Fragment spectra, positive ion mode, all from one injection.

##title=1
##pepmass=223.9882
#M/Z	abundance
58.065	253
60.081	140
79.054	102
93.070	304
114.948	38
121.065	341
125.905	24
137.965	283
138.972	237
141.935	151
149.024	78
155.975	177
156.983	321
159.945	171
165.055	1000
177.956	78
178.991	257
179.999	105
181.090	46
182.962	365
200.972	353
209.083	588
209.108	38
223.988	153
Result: Likely metal adduct ion. Estimated probability 0.61. The spectrum may be mixed. tR 307 s. Collision energy 30.

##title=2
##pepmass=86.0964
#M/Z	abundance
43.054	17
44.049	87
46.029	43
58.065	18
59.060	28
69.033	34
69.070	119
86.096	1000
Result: Likely formula C5H11N ([M+H]+, ion C5H12N+). Estimated probability 0.88. tR 306 s. Collision energy 30.
Peaks:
- 86.096 = C5H12N+ precursor
- 69.070 = C5H9+
- 58.065 = C3H8N+
- 44.049 = C2H6N+
- 43.054 = C3H7+
Possible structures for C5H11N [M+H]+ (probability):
- Piperidine, C1CCNCC1 (0.18)
- 2-Methylpyrrolidine, CC1CCCN1 (0.03)
- not listed (0.79)

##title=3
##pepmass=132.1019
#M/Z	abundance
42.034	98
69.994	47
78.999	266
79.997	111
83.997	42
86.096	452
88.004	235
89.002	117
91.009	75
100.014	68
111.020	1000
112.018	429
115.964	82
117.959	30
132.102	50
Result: The ion is C6H14NO2+. Some main peaks are unassigned, so the spectrum may be mixed. The spectrum may be mixed. tR 305 s. Collision energy 30.

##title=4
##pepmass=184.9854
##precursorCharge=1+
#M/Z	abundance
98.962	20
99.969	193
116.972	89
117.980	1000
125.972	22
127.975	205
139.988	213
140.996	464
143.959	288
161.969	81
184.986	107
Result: Likely inorganic or metal-containing ion. Estimated probability 0.80. tR 304 s. Collision energy 30.

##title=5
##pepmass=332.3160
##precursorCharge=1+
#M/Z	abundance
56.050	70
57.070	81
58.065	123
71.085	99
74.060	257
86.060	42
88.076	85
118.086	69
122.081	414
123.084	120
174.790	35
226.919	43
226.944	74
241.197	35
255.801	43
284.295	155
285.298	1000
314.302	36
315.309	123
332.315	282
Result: The ion is C19H42NO3+. This scan alone may not settle the call. Some main peaks are unassigned, so the spectrum may be mixed. tR 307 s. Collision energy 30.

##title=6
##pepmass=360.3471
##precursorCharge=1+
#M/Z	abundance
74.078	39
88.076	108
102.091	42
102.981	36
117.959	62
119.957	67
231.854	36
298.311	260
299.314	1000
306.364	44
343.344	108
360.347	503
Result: The ion is C21H46NO3+. This scan alone may not settle the call. Some main peaks are unassigned, so the spectrum may be mixed. tR 307 s. Collision energy 30.

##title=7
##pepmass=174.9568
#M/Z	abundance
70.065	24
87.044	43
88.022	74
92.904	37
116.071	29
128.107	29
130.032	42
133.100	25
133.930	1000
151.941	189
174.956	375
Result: Likely inorganic or metal-containing ion. Estimated probability 0.80. tR 306 s. Collision energy 30.

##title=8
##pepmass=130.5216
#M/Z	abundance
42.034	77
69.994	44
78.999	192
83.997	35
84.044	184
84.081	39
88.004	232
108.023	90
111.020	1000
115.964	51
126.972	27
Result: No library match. Formula: undetermined. The spectrum may be mixed. tR 305 s. Collision energy 30.

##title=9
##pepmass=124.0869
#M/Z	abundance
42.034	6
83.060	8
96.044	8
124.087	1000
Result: The ion is C6H10N3+. Estimated probability 0.94. tR 307 s. Collision energy 30.
Peaks:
- 124.087 = C6H10N3+ precursor
- 83.060 = C4H7N2+
- 42.034 = C2H4N+

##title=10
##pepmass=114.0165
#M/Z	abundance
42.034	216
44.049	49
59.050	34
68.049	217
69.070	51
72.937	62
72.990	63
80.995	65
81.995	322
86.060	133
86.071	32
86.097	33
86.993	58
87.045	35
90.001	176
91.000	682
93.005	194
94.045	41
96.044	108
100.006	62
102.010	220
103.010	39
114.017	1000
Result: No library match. Formula: undetermined. Small ions: 42.034 C2H4N+. tR 306 s. Collision energy 30.

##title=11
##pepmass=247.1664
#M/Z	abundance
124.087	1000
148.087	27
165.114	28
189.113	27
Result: Tentative composition C12H19N6+. Estimated probability 0.74. tR 307 s. Collision energy 30.
Peaks:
- 124.087 = C6H10N3+

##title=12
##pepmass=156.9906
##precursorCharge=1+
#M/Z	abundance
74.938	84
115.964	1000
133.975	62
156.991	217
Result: Likely inorganic or metal-containing ion. Estimated probability 0.80. tR 303 s. Collision energy 30.

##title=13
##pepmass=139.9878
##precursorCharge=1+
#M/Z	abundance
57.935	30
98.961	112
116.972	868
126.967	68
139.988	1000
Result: Likely inorganic or metal-containing ion. Estimated probability 0.80. tR 304 s. Collision energy 30.

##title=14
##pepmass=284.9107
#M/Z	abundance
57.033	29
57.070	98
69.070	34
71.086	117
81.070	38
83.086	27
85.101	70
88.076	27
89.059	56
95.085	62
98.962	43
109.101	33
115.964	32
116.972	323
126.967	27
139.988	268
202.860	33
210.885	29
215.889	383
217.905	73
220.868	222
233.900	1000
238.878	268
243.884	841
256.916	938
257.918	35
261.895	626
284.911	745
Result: Likely inorganic or metal-containing ion. Estimated probability 0.80. tR 306 s. Collision energy 30.

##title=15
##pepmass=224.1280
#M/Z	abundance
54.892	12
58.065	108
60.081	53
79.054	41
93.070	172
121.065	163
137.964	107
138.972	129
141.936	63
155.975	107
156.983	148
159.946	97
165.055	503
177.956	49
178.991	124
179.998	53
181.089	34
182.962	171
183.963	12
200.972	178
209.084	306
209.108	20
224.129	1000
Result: The ion is C12H18NO3+. tR 306 s. Collision energy 30.

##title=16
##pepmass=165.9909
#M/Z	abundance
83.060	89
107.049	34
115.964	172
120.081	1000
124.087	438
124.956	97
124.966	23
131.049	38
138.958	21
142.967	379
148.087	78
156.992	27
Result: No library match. Formula: undetermined. tR 306 s. Collision energy 30.

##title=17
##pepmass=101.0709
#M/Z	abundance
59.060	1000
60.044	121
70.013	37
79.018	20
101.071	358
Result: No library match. Candidate ion formulas, none certain: C4H9N2O+, score 0.86. Top candidate: [M+H]+ of C4H8N2O. Under C4H9N2O+: fragments: 60.044 C2H6NO+, 59.060 C2H7N2+. Neutral losses: C2H2O to 59.060. tR 304 s. Collision energy 30.

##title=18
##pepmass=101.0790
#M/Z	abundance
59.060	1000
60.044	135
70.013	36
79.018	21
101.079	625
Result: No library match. Formula: undetermined. The spectrum may be mixed. tR 305 s. Collision energy 30.

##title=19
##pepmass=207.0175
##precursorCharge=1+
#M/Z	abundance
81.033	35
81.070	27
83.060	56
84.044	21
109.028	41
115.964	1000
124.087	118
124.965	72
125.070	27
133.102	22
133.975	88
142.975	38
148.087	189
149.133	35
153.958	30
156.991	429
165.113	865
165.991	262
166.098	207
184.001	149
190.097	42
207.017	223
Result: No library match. Formula: undetermined. Small ions: 83.060 C4H7N2+. tR 307 s. Collision energy 30.

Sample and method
Source: Lacticaseibacillus casei
Acquired on: Thermo Orbitrap Exploris 120
Method: positive ion mode, reversed phase
Medium: MRS
Material: bacterial cells
Dose: 1.5 mM
Genotype: evolved strain
Treatment: hydrogen peroxide oxidative stress
Time: 2 hours
Data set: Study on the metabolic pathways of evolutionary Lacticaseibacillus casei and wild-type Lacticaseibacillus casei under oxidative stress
